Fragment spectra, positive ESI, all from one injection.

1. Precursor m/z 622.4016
# 30-100%
89.0598 [C4H9O2+] 103.0754 [C5H11O2+] 133.0860 [C6H13O3+]
# 10-30%
87.0442 [C4H7O2+] 147.1017 [C7H15O3+] 177.1122 [C8H17O4+]
# 0-10%
90.0630 95.0492 101.0599 117.0910 [C6H13O2+] 131.0706 [C6H11O3+] 145.0861 175.0968 605.3760
Tentatively COCCOCCOCCOCCOCCOCCOCCOCCOCCOCCOCCOCCOCCO (C27H56O14, [M+NH4]+). tR 5.2 min.
Candidates for C27H56O14 [M+NH4]+, with the chance of each: COCCOCCOCCOCCOCCOCCOCCOCCOCCOCCOCCOCCOCCO 0.64 | other 0.36

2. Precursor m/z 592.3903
# 30-100%
89.0598 [C4H9O2+] 133.0860 [C6H13O3+]
# 10-30%
87.0442 [C4H7O2+] 117.0547 [C5H9O3+] 177.1123 [C8H17O4+]
# 0-10%
99.0441 101.0598 103.0754 131.0703 [C6H11O3+] 147.1014 161.0809 175.0971 191.1279 221.1379
[M+NH4]+ of C26H54O13; a weak lead is OCCOCCOCCOCCOCCOCCCCOCCOCCOCCOCCOCCOCCO or something close to it. Likely class: Organooxygen compounds. tR 5.2 min.

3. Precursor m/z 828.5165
# 30-100%
89.0598 [C4H9O2+] 133.0859 [C6H13O3+]
# 10-30%
87.0442 [C4H7O2+] 177.1122 [C8H17O4+]
# 0-10%
107.0704 113.0596 117.0910 131.0703 [C6H11O3+] 175.0965 221.1384
[M+NH4]+ of C36H74O19, probably OCCOCCOCCOCCOCCOCCOCCOCCOCCOCCOCCOCCOCCOCCOCCOCCOCCOCCO. Likely class: Organooxygen compounds. tR 5.2 min.
Candidates for C36H74O19 [M+NH4]+, with the chance of each: OCCOCCOCCOCCOCCOCCOCCOCCOCCOCCOCCOCCOCCOCCOCCOCCOCCOCCO 0.70 | other 0.30

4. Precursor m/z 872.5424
# 30-100%
89.0598 [C4H9O2+] 133.0860 [C6H13O3+]
# 10-30%
87.0442 [C4H7O2+]
# 0-10%
107.0703 113.0598 117.0911 131.0703 [C6H11O3+] 175.0967 177.1122 [C8H17O4+] 221.1384
[M+NH4]+ of C38H78O20, probably OCCOCCOCCOCCOCCOCCOCCOCCOCCOCCOCCOCCOCCOCCOCCOCCOCCOCCOCCO. Likely class: Organooxygen compounds. tR 5.3 min.
Candidates for C38H78O20 [M+NH4]+, with the chance of each: OCCOCCOCCOCCOCCOCCOCCOCCOCCOCCOCCOCCOCCOCCOCCOCCOCCOCCOCCO 0.73 | other 0.27

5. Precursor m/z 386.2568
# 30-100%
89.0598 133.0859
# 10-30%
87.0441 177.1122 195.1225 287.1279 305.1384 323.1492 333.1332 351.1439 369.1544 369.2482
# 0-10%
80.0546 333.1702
Small ions: 133.0859 C6H13O3+, 89.0598 C4H9O2+, 87.0441 C4H7O2+. tR 5.4 min.

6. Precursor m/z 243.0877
# 30-100%
243.0878 [precursor]
# 10-30%
172.0870 [C10H10N3+ (C2HNO2 lost)] 216.0769 [C11H10N3O2+ (HCN lost)]
# 0-10%
109.1012 119.0856 [C9H11+] 123.0805 151.0754 165.0911 174.1028 183.1017 193.0860 198.0661 [C11H8N3O+ (CH3NO lost)] 200.0818 [C11H10N3O+ (HNCO lost)] 218.0924
[M+H]+ of C12H10N4O2, probably lumichrome, Cc1cc2nc3[nH]c(=O)[nH]c(=O)c3nc2cc1C. tR 5.4 min.
Candidates for C12H10N4O2 [M+H]+, with the chance of each: lumichrome, Cc1cc2nc3[nH]c(=O)[nH]c(=O)c3nc2cc1C 0.75 | 8,9-dimethyl-1H-pyrimido[5,4-c]cinnoline-2,4-dione, Cc1cc2nnc3c(=O)[nH]c(=O)[nH]c3c2cc1C 0.05 | other 0.20

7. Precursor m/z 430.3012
# 30-100%
89.0598 [C4H9O2+] 131.1067 [C7H15O2+] 133.0860 [C6H13O3+]
# 10-30%
87.0442 [C4H7O2+] 177.1122 [C8H17O4+] 283.1753 [C12H27O7+]
# 0-10%
131.0704 [C6H11O3+] 331.1545 349.1275 349.1651 377.1602 395.1327 395.1712 413.2744 [C19H41O9+ (NH3 lost)]
Tentatively CCCOCCOCCOCCOCCOCCOCCOCCOCCO (C19H40O9, [M+NH4]+). Likely class: Organooxygen compounds. tR 5.4 min.
Candidates for C19H40O9 [M+NH4]+, with the chance of each: CCCOCCOCCOCCOCCOCCOCCOCCOCCO 0.51 | CC(C)OCCOCCOCCOCCOCCOCCOCCOCCO 0.07 | other 0.42

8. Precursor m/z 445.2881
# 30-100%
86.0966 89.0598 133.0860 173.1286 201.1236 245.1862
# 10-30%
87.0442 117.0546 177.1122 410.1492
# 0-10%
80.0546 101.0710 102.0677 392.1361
Small ions: 173.1286 C8H17N2O2+, 133.0860 C6H13O3+, 117.0546 C5H9O3+, 101.0710 C4H9N2O+, 89.0598 C4H9O2+, 87.0442 C4H7O2+, 86.0966 C5H12N+. tR 5.4 min.

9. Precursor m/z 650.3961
# 30-100%
87.0442 [C4H7O2+] 89.0598 [C4H9O2+] 117.0547 [C5H9O3+]
# 10-30%
103.0391 [C4H7O3+] 133.0860 [C6H13O3+]
# 0-10%
103.0753 117.0909 127.0754 131.0704 [C6H11O3+] 147.0653 161.0811 175.0966 177.1123 [C8H17O4+] 219.1230
[M+NH4]+ of C28H56O15, probably CC(=O)OCCOCCOCCOCCOCCOCCOCCOCCOCCOCCOCCOCCOCCO. Likely class: Carboxylic acids and derivatives. tR 5.4 min.
Candidates for C28H56O15 [M+NH4]+, with the chance of each: CC(=O)OCCOCCOCCOCCOCCOCCOCCOCCOCCOCCOCCOCCOCCO 0.72 | other 0.28

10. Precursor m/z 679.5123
# 30-100%
100.1121 [C6H14N+] 209.1651 [C12H21N2O+] 210.1490 [C12H20NO2+] 679.5121 [precursor]
# 10-30%
89.0598 117.0547 [C5H9O3+] 133.0860 182.1541 [C11H20NO+] 661.5008 [C36H65N6O5+ (H2O lost)]
# 0-10%
87.0442 [C4H7O2+] 128.0705 [C6H10NO2+] 226.1916 [C12H24N3O+] 326.2791 336.2282 [C18H30N3O3+]
[M+H]+ of C36H66N6O6; a weak lead is O=C1CCCCC(=O)NCCCCCCNC(=O)CCCCC(=O)NCCCCCCNC(=O)CCCCC(=O)NCCCCCCN1 or something close to it. Likely class: Lactams. tR 5.4 min.
Candidates for C36H66N6O6 [M+H]+, with the chance of each: O=C1CCCCC(=O)NCCCCCCNC(=O)CCCCC(=O)NCCCCCCNC(=O)CCCCC(=O)NCCCCCCN1 0.30 | other 0.70

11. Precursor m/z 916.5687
# 30-100%
89.0598 [C4H9O2+] 133.0860 [C6H13O3+]
# 10-30%
87.0442 [C4H7O2+]
# 0-10%
95.0491 107.0704 113.0596 117.0907 131.0704 [C6H11O3+] 175.0968 177.1123 [C8H17O4+] 221.1397
[M+NH4]+ of C40H82O21, probably OCCOCCOCCOCCOCCOCCOCCOCCOCCOCCOCCOCCOCCOCCOCCOCCOCCOCCOCCOCCO. Likely class: Organooxygen compounds. tR 5.5 min.
Candidates for C40H82O21 [M+NH4]+, with the chance of each: OCCOCCOCCOCCOCCOCCOCCOCCOCCOCCOCCOCCOCCOCCOCCOCCOCCOCCOCCOCCO 0.77 | other 0.23

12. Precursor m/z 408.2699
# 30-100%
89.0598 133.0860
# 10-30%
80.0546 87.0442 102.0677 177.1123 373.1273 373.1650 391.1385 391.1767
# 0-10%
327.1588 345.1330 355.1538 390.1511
Small ions: 133.0860 C6H13O3+, 89.0598 C4H9O2+, 87.0442 C4H7O2+. tR 5.5 min.

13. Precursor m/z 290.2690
# 30-100%
290.2693 [precursor]
# 10-30%
88.0758 [C4H10NO+] 106.0863 [C4H12NO2+]
# 0-10%
83.0857 [C6H11+] 95.0857 [C7H11+] 97.1013 [C7H13+] 125.0962 [C8H13O+] 223.0971 229.1437 237.1121 240.1597 255.1233 258.1701 272.1861
Best ion formula, uncertain: C16H36NO3+. tR 5.5 min.
Candidates for C16H32O3 [M+NH4]+, with the chance of each: 16-hydroxypalmitic acid, O=C(O)CCCCCCCCCCCCCCCO 0.30 | other 0.70

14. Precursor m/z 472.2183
# 30-100%
87.0442 [C4H7O2+] 89.0598 [C4H9O2+] 117.0547 [C5H9O3+] 133.0860 [C6H13O3+] 313.1437 [C19H21O4+] 359.1494 [C20H23O6+] 373.1663 [C21H25O6+ (CH9NO4 lost)] 377.1637 391.1371 391.1757 [C21H27O7+ (CH7NO3 lost)] 401.1602 [C22H25O7+ (H9NO3 lost)] 409.1440 419.1728 437.1876
Ion C22H34NO10+, likely [M+NH4]+ of C22H30O10; structure open. tR 5.6 min.

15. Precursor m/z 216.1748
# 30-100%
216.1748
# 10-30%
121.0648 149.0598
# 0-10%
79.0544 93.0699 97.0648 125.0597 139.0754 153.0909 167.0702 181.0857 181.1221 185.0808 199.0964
Small ions: 93.0699 C7H9+. tR 5.6 min.

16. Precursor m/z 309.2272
# 30-100%
117.0911 [C6H13O2+] 291.1340
# 10-30%
175.1329 [C9H19O3+]
# 0-10%
81.0701 97.0648 99.0805 [C6H11O+] 101.0961 115.0754 [C6H11O2+] 121.0396 193.1434 233.1752 245.1171 273.1229 309.2261 [precursor]
Ion C15H33O6+, likely [M+H]+ of C15H32O6; structure open. tR 5.6 min.

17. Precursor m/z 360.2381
# 30-100%
205.1223 221.1536 233.1173 251.1280 257.2306 267.1592 [C15H23O4+ (C3H11NO2 lost)] 289.1799 [C18H25O3+ (H9NO3 lost)] 307.1906 [C18H27O4+ (2 H2O + NH3 lost)] 325.2013 [C18H29O5+ (H2O + NH3 lost)]
# 10-30%
179.1067 [C11H15O2+] 249.1485 [C15H21O3+] 256.2271 [C15H30NO2+] 261.1850 [C17H25O2+ (CH9NO4 lost)] 325.1280
Best ion formula, uncertain: C18H34NO6+. A better scan would help confirm this. tR 5.6 min.

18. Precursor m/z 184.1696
# 30-100%
184.1697 [precursor]
# 10-30%
127.1118 [C8H15O+ (C3H7N lost)]
# 0-10%
81.0700 [C6H9+] 93.0698 [C7H9+ (C4H13NO lost)] 95.0855 [C7H11+ (C4H11NO lost)] 96.0889 98.9842 109.1012 [C8H13+ (C3H9NO lost)] 110.0601 124.0756 124.0840 138.0907 142.0497 152.0692
Best ion formula, uncertain: C11H22NO+. tR 5.6 min.

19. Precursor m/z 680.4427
# 30-100%
89.0598 [C4H9O2+] 133.0860 [C6H13O3+]
# 10-30%
87.0442 [C4H7O2+] 99.0805 [C6H11O+] 177.1122 [C8H17O4+]
# 0-10%
81.0701 [C6H9+] 113.0961 131.0704 [C6H11O3+] 143.1067 175.0967 195.1225 239.1490 283.1754 663.4168 [C30H63O15+ (NH3 lost)]
Ion C30H66NO15+, likely [M+NH4]+ of C30H62O15; structure open. tR 5.7 min.
Candidates for C30H62O15 [M+NH4]+, with the chance of each: CCOCCOCCOCCOCCOCCOCCOCCOCCOCCOCCOCCOCCOCCOCCO 0.43 | OCCOCCOCCOCCOCCOCCOCCCCOCCOCCOCCOCCOCCOCCOCCO 0.17 | other 0.40

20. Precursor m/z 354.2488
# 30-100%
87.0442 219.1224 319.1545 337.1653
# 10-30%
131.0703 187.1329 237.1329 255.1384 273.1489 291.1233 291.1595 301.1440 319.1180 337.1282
Ion C16H36NO7+, likely [M+NH4]+ of C16H32O7; structure open. Much of the strong signal is not assigned to this ion. tR 5.7 min.

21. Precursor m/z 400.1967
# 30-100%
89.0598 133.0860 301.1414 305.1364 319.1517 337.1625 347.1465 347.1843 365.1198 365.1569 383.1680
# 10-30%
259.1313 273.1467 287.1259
The ion is C19H30NO8+. A better scan would help confirm this. tR 5.7 min.

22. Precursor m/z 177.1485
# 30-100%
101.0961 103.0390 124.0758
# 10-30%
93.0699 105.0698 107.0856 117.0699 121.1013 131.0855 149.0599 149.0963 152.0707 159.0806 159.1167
Small ions: 101.0961 C6H13O+. tR 5.7 min.

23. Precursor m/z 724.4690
# 30-100%
89.0598 [C4H9O2+] 133.0860 [C6H13O3+]
# 10-30%
87.0442 [C4H7O2+] 99.0805 [C6H11O+] 177.1122 [C8H17O4+]
# 0-10%
81.0701 [C6H9+] 113.0961 131.0704 [C6H11O3+] 143.1068 [C8H15O2+] 175.0970 221.1385 239.1489 283.1756 707.4433
Best ion formula, uncertain: C32H70NO16+. tR 5.8 min.
Candidates for C32H66O16 [M+NH4]+, with the chance of each: OCCOCCOCCOCCOCCOCCOCCOCCCCOCCOCCOCCOCCOCCOCCOCCO (in silico) 0.11 | CCOCCOCCOCCOCCOCCOCCOCCOCCOCCOCCOCCOCCOCCOCCOCCO 0.04 | other 0.85

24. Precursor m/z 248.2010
# 30-100%
135.0805 [C9H11O+] 248.2012 [precursor]
# 0-10%
83.0857 [C6H11+] 93.0701 [C7H9+] 114.1278 [C7H16N+] 139.0753 153.0912 166.1228 [C10H16NO+ (C6H10 lost)] 167.0704 171.1018 181.0859 199.0966 213.1121 230.1905 [C16H24N+ (H2O lost)]
Ion C16H26NO+, likely [M+H]+ of C16H25NO; structure open. tR 5.8 min.

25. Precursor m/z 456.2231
# 30-100%
329.1385 [C19H21O5+] 343.1546 [C20H23O5+] 357.1323 [C20H21O6+ (C2H13NO3 lost)] 357.1704 [C21H25O5+ (CH9NO4 lost)] 361.1280 [C19H21O7+ (C3H13NO2 lost)] 375.1433 [C20H23O7+ (C2H11NO2 lost)] 375.1812 [C21H27O6+ (CH7NO3 lost)] 385.1646 [C22H25O6+ (H9NO3 lost)] 393.1496 403.1360 403.1762 [C22H27O7+ (2 H2O + NH3 lost)] 421.1488 421.1898 439.1494
The ion is C22H34NO9+. tR 5.8 min.

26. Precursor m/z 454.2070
# 30-100%
327.1597 [C20H23O4+] 355.1539 [C21H23O5+ (CH9NO4 lost)] 359.1494 [C20H23O6+ (C2H9NO3 lost)] 373.1646 [C21H25O6+ (CH7NO3 lost)] 391.1791 401.1575 419.1725 437.1846
# 10-30%
89.0598 [C4H9O2+] 285.1488 [C18H21O3+] 313.1439 [C19H21O4+] 341.1392 [C20H21O5+] 355.1921 419.1276
Ion C22H32NO9+, likely [M+NH4]+ of C22H28O9; structure open. A better scan would help confirm this. tR 5.8 min.

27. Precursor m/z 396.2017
# 30-100%
99.0441 [C5H7O2+] 297.1499 [C19H21O3+ (CH9NO4 lost)] 315.1604 [C19H23O4+ (CH7NO3 lost)] 333.1341 [C18H21O6+ (C2H9NO lost)] 333.1711 [C19H25O5+ (CH5NO2 lost)] 343.1548 [C20H23O5+ (2 H2O + NH3 lost)] 361.1281 361.1663 379.1384 379.1770
# 10-30%
269.1548 [C18H21O2+] 301.1451 315.1237 [C18H19O5+ (C2H11NO2 lost)] 325.1448 [C20H21O4+ (H9NO3 lost)]
Ion C20H30NO7+, likely [M+NH4]+ of C20H26O7; structure open. tR 5.8 min.

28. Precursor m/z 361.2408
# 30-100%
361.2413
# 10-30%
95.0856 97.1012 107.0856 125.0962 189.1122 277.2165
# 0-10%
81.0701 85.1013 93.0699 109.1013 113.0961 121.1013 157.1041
Ranked ion formulas (unconfirmed): C19H37O4S+, score 0.56. If right, neutral C19H36O4S, [M+H]+. If C19H37O4S+: peaks explained: 277.2165 C18H29O2+, 189.1122 C9H17O4+, 157.1041 C9H17S+, 125.0962 C8H13O+, 121.1013 C9H13+, 113.0961 C7H13O+, 109.1013 C8H13+, 107.0856 C8H11+, 97.1012 C7H13+, 95.0856 C7H11+, 93.0699 C7H9+, 85.1013 C6H13+, 81.0701 C6H9+. tR 6.0 min.

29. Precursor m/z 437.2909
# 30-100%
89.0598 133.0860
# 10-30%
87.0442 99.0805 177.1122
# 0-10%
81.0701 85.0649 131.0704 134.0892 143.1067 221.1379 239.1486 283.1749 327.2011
Small ions: 133.0860 C6H13O3+, 99.0805 C6H11O+, 89.0598 C4H9O2+, 87.0442 C4H7O2+, 81.0701 C6H9+. Ranked ion formulas (unconfirmed): C25H41O6+, score 0.48. tR 6.0 min.

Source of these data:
Source given for the study: environmental samples
Acquired on: Q Exactive
Study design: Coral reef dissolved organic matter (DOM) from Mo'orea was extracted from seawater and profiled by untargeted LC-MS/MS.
Material: seawater DOM (PPL extract)
Method: Q Exactive LC-MS/MS, PPL extract
Setting: coral reef, Mo'orea
Dataset: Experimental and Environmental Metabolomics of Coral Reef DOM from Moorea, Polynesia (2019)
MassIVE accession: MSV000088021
